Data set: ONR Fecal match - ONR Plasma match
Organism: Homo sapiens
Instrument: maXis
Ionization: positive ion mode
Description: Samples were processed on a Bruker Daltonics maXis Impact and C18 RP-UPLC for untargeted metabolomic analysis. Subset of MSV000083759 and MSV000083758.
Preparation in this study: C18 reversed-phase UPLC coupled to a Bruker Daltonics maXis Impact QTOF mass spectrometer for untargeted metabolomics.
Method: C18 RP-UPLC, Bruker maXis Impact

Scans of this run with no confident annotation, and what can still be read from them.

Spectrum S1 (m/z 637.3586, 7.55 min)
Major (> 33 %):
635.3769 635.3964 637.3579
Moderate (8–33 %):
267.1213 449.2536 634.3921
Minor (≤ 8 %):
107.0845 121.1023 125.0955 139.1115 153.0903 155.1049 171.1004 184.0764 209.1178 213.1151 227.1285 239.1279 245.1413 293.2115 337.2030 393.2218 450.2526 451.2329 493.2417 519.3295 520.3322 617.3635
By mass alone: 139.1115 C9H15O+.

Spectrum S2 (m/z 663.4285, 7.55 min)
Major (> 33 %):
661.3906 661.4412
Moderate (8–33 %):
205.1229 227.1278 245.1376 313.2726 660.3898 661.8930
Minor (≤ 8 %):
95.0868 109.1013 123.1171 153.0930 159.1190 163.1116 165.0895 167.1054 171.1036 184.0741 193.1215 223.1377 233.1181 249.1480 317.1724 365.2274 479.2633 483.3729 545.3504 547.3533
By mass alone: 163.1116 C11H15O+, 123.1171 C9H15+, 109.1013 C8H13+.

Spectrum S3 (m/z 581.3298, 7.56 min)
Major (> 33 %):
579.3148 581.3298 [C29H50NaO10+ (precursor)]
Moderate (8–33 %):
211.0939 [C9H16NaO4+] 393.2252 [C20H34NaO6+] 437.2152 [C21H34NaO8+]
Minor (≤ 8 %):
125.0965 127.1119 171.1025 [C9H15O3+] 189.1128 [C9H17O4+] 209.0781 227.1284 [C12H19O4+] 369.2283 [C20H33O6+] 371.2443 [C20H35O6+] 372.2448 391.2093 [C20H32NaO6+] 394.2288 438.2181 578.3698
The ion is C29H50NaO10+.

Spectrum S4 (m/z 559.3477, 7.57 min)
Major (> 33 %):
125.0963 171.1017 [C9H15O3+] 227.1283 [C12H19O4+] 371.2426 [C20H35O6+] 397.2218 [C21H33O7+]
Moderate (8–33 %):
97.1014 [C7H13+] 127.1116 [C8H15O+] 153.0915 [C9H13O2+] 189.1123 [C9H17O4+] 228.1320 245.1384 [C12H21O5+] 369.2284 [C20H33O6+] 372.2458 415.2329 [C21H35O8+] 541.3366 [C29H49O9+]
Minor (≤ 8 %):
107.0853 [C8H11+] 109.1015 [C8H13+] 126.1001 135.0801 143.1068 172.1062 190.1160 353.2341 398.2253 416.2373 539.3201 542.3394 557.3318
Tentative composition C29H51O10+.

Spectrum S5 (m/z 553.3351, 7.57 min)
Major (> 33 %):
551.3519 553.3360 [C28H50NaO9+ (precursor)]
Moderate (8–33 %):
125.0959 171.1020 [C9H15O3+] 211.0954 [C9H16NaO4+] 227.1277 [C12H19O4+] 291.1953 [C18H27O3+] 365.2297 [C19H34NaO5+] 393.2252 [C20H34NaO6+] 409.2211 [C20H34NaO7+]
Minor (≤ 8 %):
97.1014 [C7H13+] 127.1117 [C8H15O+] 135.0809 [C9H11O+] 153.0906 [C9H13O2+] 165.0906 [C10H13O2+] 189.1132 [C9H17O4+] 193.1227 [C12H17O2+] 343.2468 [C17H36NaO5+] 369.2274 [C20H33O6+] 371.2437 [C20H35O6+] 387.2385 [C20H35O7+] 394.2274 410.2271 533.3500 535.3226 539.3212 [C27H48NaO9+] 550.3412 551.8344
Tentative composition C28H50NaO9+. This scan alone may not settle the call.

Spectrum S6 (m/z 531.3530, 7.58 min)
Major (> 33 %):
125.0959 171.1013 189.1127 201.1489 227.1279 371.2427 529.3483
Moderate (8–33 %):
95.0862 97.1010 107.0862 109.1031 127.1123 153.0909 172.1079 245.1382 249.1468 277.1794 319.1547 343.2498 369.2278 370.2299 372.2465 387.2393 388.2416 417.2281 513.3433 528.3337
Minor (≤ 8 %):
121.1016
Mass differences fit H2O to 513.3433. By mass alone: 172.1079 C7H14N3O2+, 127.1123 C8H15O+, 121.1016 C9H13+, 107.0862 C8H11+, 97.1010 C7H13+.

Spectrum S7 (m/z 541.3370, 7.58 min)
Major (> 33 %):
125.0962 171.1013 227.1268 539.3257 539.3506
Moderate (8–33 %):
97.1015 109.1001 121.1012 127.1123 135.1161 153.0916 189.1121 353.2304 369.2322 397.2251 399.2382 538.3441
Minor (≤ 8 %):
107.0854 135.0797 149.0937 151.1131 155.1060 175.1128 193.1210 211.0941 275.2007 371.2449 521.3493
The ion is C29H49O9+. This ion alone may not settle the call.

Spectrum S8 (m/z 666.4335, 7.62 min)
Major (> 33 %):
184.0738 [C5H15NO4P+]
Moderate (8–33 %):
663.4067 666.4287 [C33H65NO10P+ (precursor)]
Minor (≤ 8 %):
185.0769 227.1280 664.4164
A weak lead: PC 25:1;O2, C33H64NO10P, [M+H]+.

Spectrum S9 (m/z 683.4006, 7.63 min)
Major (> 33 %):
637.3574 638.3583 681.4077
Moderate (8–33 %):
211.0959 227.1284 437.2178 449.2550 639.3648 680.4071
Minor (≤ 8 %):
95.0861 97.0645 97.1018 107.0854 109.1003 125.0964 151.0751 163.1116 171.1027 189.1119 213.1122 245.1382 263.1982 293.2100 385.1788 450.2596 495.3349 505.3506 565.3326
By mass alone: 107.0854 C8H11+.

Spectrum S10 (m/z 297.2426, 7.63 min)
Major (> 33 %):
183.1384 [C11H19O2+]
Moderate (8–33 %):
81.0708 [C6H9+] 95.0857 [C7H11+] 97.0654 [C6H9O+] 107.0853 [C8H11+] 109.1008 [C8H13+] 135.1172 [C10H15+] 169.1221 [C10H17O2+] 169.1599 [C11H21O+] 184.1405 227.0578 251.2380 [C17H31O+]
Minor (≤ 8 %):
79.0551 [C6H7+] 83.0868 91.0546 [C7H7+] 93.0690 121.1013 [C9H13+] 125.0963 133.1046 139.1106 147.1159 149.1340 153.0230 155.1382 165.1293 185.1401 209.0503 279.2321 [C18H31O2+]
C18H33O3+; most likely C18H32O3 as [M+H]+. No structure assigned.

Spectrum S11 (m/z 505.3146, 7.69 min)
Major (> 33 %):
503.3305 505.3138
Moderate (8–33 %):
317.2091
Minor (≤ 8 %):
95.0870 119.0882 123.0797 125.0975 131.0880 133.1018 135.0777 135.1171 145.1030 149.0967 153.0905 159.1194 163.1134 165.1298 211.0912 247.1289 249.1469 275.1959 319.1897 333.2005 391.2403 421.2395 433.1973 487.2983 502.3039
By mass alone: 149.0967 C10H13O+, 135.1171 C10H15+, 133.1018 C10H13+.

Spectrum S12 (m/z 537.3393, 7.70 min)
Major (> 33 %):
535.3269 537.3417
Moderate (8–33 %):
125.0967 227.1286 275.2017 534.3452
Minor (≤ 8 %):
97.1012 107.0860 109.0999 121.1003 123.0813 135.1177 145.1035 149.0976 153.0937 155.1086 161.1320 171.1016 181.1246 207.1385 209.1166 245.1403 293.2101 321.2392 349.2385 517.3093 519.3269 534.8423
By mass alone: 107.0860 C8H11+.

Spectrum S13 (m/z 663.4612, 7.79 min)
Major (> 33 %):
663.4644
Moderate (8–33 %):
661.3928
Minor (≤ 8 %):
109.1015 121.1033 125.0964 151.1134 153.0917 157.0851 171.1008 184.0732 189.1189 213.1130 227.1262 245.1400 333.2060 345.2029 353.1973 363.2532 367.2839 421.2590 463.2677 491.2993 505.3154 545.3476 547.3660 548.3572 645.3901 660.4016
By mass alone: 153.0917 C9H13O2+, 109.1015 C8H13+.

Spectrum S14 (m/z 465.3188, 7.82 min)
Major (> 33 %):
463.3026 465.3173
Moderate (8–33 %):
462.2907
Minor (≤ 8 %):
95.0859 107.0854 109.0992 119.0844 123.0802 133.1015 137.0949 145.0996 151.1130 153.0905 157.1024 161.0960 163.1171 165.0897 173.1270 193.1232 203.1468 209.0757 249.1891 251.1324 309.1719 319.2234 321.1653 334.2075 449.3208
Tentative composition C25H46NaO6+.

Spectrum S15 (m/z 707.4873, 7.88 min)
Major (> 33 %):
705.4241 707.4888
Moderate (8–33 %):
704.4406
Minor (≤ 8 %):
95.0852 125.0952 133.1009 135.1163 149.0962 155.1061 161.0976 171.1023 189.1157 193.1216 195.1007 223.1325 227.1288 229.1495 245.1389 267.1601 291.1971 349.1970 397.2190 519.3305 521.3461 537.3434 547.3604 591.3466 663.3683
By mass alone: 171.1023 C9H15O3+, 149.0962 C10H13O+, 95.0852 C7H11+.

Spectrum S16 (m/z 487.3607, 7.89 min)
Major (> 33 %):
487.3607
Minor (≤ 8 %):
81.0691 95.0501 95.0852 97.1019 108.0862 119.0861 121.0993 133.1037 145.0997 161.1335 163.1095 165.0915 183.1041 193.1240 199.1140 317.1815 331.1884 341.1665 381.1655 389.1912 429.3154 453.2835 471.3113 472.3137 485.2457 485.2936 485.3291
By mass alone: 165.0915 C10H13O2+, 119.0861 C9H11+, 95.0852 C7H11+.

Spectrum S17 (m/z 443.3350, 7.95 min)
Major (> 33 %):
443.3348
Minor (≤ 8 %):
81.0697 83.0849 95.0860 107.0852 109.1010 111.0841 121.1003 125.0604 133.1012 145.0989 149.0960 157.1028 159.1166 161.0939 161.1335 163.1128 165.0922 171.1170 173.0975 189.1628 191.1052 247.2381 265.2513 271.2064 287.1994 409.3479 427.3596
Mass differences fit H2S to 409.3479. By mass alone: 171.1170 C13H15+, 159.1166 C12H15+, 149.0960 C10H13O+, 133.1012 C10H13+, 125.0604 C7H9O2+, 109.1010 C8H13+, 95.0860 C7H11+, 81.0697 C6H9+.

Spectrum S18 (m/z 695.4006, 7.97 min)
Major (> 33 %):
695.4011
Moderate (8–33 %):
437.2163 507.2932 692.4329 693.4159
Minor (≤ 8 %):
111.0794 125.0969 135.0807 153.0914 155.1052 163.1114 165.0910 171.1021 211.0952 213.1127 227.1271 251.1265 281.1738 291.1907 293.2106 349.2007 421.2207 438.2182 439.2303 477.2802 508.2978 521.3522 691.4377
By mass alone: 171.1021 C9H15O3+, 153.0914 C9H13O2+, 135.0807 C9H11O+.

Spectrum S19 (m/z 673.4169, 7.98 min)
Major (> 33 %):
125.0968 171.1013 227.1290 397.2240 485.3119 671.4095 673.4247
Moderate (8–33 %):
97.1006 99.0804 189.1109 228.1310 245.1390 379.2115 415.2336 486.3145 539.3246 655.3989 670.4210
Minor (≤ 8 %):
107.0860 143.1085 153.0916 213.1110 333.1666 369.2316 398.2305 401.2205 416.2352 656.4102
By mass alone: 153.0916 C9H13O2+, 107.0860 C8H11+, 99.0804 C6H11O+.
